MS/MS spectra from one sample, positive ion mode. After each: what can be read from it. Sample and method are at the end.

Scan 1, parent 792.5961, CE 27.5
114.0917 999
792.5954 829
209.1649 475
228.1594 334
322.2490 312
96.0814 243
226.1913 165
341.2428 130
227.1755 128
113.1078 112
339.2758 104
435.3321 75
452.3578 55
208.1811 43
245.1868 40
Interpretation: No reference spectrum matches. Formula: undetermined. Low-mass fragments fit 114.0917 C6H12NO+, 113.1078 C6H13N2+, 96.0814 C6H10N+.

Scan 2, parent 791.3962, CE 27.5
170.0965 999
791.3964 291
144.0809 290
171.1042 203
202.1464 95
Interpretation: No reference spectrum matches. Formula: undetermined. Low-mass fragments fit 170.0965 C12H12N+, 144.0809 C10H10N+.

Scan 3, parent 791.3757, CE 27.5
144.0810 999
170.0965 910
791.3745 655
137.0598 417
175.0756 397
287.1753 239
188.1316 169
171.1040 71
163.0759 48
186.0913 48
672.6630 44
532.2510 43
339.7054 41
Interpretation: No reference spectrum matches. Formula: undetermined. Low-mass fragments fit 170.0965 C12H12N+, 144.0810 C10H10N+.

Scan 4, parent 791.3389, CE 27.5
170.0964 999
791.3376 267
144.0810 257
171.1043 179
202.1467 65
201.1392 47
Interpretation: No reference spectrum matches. Formula: undetermined. Low-mass fragments fit 170.0964 C12H12N+, 144.0810 C10H10N+.

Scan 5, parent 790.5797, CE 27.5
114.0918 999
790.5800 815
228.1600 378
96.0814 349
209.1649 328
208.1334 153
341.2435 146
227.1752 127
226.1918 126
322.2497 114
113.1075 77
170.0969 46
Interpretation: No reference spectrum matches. Formula: undetermined. Low-mass fragments fit 114.0918 C6H12NO+, 113.1075 C6H13N2+, 96.0814 C6H10N+.

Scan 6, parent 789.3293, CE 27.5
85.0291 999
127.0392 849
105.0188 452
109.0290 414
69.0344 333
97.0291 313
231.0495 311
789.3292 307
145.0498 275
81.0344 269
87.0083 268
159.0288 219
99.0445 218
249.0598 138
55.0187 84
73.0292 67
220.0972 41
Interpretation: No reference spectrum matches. Formula: undetermined. Low-mass fragments fit 145.0498 C6H9O4+, 127.0392 C6H7O3+, 109.0290 C6H5O2+, 105.0188 C3H5O4+, 99.0445 C5H7O2+, 97.0291 C5H5O2+, 87.0083 C3H3O3+, 85.0291 C4H5O2+.

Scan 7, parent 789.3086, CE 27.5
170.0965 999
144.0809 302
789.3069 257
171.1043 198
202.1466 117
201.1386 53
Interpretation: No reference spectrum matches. Formula: undetermined. Low-mass fragments fit 170.0965 C12H12N+, 144.0809 C10H10N+.

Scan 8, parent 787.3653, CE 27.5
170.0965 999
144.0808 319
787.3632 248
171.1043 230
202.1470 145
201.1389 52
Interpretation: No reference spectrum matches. Formula: undetermined. Low-mass fragments fit 170.0965 C12H12N+, 144.0808 C10H10N+.

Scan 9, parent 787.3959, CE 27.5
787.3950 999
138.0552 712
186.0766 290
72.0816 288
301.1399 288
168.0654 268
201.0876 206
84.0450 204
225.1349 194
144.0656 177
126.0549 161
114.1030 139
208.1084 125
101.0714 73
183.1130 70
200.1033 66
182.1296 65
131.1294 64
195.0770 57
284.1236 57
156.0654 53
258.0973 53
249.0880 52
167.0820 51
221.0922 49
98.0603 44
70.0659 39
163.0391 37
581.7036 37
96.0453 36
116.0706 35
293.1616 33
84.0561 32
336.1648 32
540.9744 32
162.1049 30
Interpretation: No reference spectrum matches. Formula: undetermined. Low-mass fragments fit 167.0820 C8H11N2O2+, 156.0654 C7H10NO3+, 144.0656 C6H10NO3+, 138.0552 C7H8NO2+, 131.1294 C5H15N4+, 126.0549 C6H8NO2+, 114.1030 C5H12N3+, 101.0714 C4H9N2O+, 98.0603 C5H8NO+, 84.0450 C4H6NO+.

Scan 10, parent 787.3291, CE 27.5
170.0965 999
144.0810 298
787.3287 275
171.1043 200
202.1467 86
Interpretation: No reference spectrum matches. Formula: undetermined. Low-mass fragments fit 170.0965 C12H12N+, 144.0810 C10H10N+.

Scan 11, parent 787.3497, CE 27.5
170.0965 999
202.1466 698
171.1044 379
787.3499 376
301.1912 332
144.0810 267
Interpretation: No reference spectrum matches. Formula: undetermined. Low-mass fragments fit 170.0965 C12H12N+, 144.0810 C10H10N+.

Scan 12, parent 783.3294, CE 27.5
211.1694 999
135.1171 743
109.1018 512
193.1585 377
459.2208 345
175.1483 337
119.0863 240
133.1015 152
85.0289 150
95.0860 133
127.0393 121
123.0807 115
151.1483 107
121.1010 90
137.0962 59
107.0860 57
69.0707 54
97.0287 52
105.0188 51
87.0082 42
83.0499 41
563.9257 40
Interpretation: Ion C34H55O20+, likely [M+H]+ of C34H54O20; structure open.
Annotated peaks: m/z 69.0707 C5H9+; m/z 83.0499 C5H7O+; m/z 85.0289 C4H5O2+; m/z 87.0082 C3H3O3+; m/z 95.0860 C7H11+; m/z 97.0287 C5H5O2+; m/z 105.0188 C3H5O4+; m/z 107.0860 C8H11+; m/z 109.1018 C8H13+; m/z 119.0863 C9H11+; m/z 121.1010 C9H13+; m/z 123.0807 C8H11O+; m/z 127.0393 C6H7O3+; m/z 133.1015 C10H13+; m/z 135.1171 C10H15+; m/z 137.0962 C9H13O+; m/z 151.1483 C11H19+; m/z 175.1483 C13H19+; m/z 193.1585 C13H21O+; m/z 211.1694 C13H23O2+

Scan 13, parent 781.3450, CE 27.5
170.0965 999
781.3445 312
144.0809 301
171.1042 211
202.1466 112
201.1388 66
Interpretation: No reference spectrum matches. Formula: undetermined. Low-mass fragments fit 170.0965 C12H12N+, 144.0809 C10H10N+.

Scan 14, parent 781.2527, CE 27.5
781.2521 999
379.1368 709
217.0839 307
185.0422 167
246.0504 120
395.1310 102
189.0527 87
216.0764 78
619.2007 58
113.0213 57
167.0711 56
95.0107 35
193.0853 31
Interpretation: Tentative composition C34H46NaO19+. Class: Lignan glycosides.
Annotated peaks: m/z 95.0107 C3H4NaO2+; m/z 113.0213 C3H6NaO3+; m/z 167.0711 C9H11O3+; m/z 185.0422 C6H10NaO5+; m/z 189.0527 C9H10NaO3+; m/z 193.0853 C11H13O3+; m/z 216.0764 C11H13NaO3+•; m/z 217.0839 C11H14NaO3+; m/z 246.0504 C11H11NaO5+•; m/z 379.1368 C17H24NaO8+; m/z 395.1310 C17H24NaO9+; m/z 619.2007 C28H36NaO14+; m/z 781.2521 C34H46NaO19+ (precursor)

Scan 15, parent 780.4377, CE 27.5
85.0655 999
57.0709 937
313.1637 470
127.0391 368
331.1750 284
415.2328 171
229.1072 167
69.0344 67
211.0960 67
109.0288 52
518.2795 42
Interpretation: Tentatively CC(C)CC(=O)OCC1OC(CO)(OC2OC(CO)C(OC(=O)CC(C)C)C(O)C2OC(=O)CC(C)C)C(OC(=O)CC(C)C)C1OC(=O)CC(C)C or a related isomer (C37H62O16, [M+NH4]+). Class: Saccharolipids.
Annotated peaks: m/z 57.0709 C4H9+; m/z 69.0344 C4H5O+; m/z 85.0655 C5H9O+; m/z 109.0288 C6H5O2+; m/z 127.0391 C6H7O3+; m/z 211.0960 C11H15O4+; m/z 229.1072 C11H17O5+; m/z 331.1750 C16H27O7+; m/z 415.2328 C21H35O8+

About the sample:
Source given for the study: Selaginella moellendorffii
Instrument: Q Exactive
Title: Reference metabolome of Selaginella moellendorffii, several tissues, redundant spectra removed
